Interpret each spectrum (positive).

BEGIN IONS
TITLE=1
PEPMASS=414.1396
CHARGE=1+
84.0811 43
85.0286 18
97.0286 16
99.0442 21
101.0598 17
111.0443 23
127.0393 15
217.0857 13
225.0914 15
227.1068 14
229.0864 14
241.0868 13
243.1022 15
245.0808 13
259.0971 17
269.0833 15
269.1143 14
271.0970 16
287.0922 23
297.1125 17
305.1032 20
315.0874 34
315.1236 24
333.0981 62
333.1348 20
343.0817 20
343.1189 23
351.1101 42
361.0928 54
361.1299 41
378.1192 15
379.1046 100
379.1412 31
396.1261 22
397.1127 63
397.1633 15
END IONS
Losses from the precursor: NH3 to 397.1127, 2 H2O to 378.1192. The ion is C18H24NO10+. Observed at 2.0 min.

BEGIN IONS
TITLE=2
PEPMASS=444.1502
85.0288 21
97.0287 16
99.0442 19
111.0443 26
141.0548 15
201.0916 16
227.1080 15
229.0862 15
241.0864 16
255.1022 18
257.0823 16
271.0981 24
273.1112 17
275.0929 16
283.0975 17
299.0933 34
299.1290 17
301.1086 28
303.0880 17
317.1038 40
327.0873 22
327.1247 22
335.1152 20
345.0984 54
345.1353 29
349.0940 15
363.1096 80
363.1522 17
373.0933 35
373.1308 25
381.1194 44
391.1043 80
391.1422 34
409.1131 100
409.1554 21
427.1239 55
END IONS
Losses from the precursor: NH3 to 427.1239, H2O + NH3 to 409.1131. Fragment formulas: 427.1239 C19H23O11+, 409.1131 C19H21O10+, 381.1194 C18H21O9+, 327.0873 C18H15O6+, 111.0443 C6H7O2+, 85.0288 C4H5O2+. Ion C19H26NO11+, likely [M+NH4]+ of C19H22O11; structure open. Observed at 2.1 min.

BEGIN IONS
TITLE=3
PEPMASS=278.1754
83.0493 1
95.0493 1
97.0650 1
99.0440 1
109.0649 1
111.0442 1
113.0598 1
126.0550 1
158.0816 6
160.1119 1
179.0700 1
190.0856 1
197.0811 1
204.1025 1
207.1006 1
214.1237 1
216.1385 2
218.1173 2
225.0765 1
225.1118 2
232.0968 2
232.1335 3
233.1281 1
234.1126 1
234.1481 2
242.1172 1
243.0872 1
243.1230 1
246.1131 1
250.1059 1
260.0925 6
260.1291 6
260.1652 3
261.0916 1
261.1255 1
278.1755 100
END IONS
Losses from the precursor: H2O to 260.1652, C2H6O to 232.1335. Best ion formula, uncertain: C16H24NO3+. Observed at 2.2 min.

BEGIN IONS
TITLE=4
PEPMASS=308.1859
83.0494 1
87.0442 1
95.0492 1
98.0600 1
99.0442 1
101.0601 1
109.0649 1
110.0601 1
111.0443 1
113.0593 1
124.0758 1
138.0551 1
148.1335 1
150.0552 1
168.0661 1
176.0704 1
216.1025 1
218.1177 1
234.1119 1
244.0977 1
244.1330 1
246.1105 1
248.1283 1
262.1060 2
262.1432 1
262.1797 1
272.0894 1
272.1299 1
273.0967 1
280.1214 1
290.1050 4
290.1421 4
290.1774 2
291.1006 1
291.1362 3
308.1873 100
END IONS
Losses from the precursor: CH2O2 to 262.1797, C2H6O to 262.1432. Best ion formula, uncertain: C17H26NO4+. A better scan would help confirm this. Observed at 2.2 min.

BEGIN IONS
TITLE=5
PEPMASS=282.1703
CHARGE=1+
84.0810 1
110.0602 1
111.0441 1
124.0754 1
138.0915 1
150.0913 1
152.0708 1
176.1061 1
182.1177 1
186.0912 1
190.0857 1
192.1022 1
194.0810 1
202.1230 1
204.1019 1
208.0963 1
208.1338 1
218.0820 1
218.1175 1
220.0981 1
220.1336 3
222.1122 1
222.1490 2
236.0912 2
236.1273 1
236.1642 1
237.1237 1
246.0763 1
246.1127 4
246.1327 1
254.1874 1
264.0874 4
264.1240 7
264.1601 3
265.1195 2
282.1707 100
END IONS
Losses from the precursor: H2O to 264.1601, CH2O2 to 236.1642, C2H6O to 236.1273, C2H4O2 to 222.1490. Ion C15H24NO4+, likely [M+H]+ of C15H23NO4; structure open. Observed at 2.2 min.

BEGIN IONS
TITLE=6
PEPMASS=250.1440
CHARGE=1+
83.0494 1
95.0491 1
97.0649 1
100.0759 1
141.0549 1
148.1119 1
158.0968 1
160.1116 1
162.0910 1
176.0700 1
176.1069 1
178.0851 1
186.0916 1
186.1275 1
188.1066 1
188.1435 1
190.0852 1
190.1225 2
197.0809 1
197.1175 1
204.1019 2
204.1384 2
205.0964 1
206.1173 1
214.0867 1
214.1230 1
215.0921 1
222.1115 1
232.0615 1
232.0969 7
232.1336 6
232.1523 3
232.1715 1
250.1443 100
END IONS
Losses from the precursor: H2O to 232.1336, CH2O2 to 204.1384, C2H6O to 204.1019, C2H4O2 to 190.1225. The ion is C14H20NO3+. Observed at 2.2 min.

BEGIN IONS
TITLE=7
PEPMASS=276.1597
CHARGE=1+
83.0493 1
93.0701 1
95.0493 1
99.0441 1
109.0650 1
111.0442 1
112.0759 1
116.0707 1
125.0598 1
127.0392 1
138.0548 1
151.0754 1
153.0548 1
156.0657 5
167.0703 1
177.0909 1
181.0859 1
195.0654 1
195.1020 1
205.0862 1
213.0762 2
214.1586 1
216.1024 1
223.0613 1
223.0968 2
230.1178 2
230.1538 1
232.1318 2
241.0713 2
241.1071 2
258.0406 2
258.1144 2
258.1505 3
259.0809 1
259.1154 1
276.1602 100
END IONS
Losses from the precursor: CH2O2 to 230.1538, C2H6O to 230.1178. Assigned ions: 230.1178 C14H16NO2+, 156.0657 C7H10NO3+. Best ion formula, uncertain: C16H22NO3+. Observed at 2.3 min.

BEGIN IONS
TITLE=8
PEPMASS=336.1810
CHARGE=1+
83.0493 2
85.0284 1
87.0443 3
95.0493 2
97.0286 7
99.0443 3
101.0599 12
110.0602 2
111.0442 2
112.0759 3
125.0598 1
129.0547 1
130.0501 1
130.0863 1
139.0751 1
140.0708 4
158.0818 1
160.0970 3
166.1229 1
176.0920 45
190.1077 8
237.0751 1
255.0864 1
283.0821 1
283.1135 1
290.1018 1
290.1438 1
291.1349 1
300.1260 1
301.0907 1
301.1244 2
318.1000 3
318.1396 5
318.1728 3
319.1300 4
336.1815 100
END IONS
Tentative formulas, best first: C18H26NO5+ (score 0.89, explains 76%). The first would be C18H25NO5 as [M+H]+. Under C18H26NO5+: fragments: 190.1077 C8H16NO4+, 176.0920 C7H14NO4+, 140.0708 C7H10NO2+, 112.0759 C6H10NO+, 101.0599 C5H9O2+, 97.0286 C5H5O2+. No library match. Observed at 2.3 min.

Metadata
Source given for the study: environmental samples
Instrument: Q Exactive
Preparation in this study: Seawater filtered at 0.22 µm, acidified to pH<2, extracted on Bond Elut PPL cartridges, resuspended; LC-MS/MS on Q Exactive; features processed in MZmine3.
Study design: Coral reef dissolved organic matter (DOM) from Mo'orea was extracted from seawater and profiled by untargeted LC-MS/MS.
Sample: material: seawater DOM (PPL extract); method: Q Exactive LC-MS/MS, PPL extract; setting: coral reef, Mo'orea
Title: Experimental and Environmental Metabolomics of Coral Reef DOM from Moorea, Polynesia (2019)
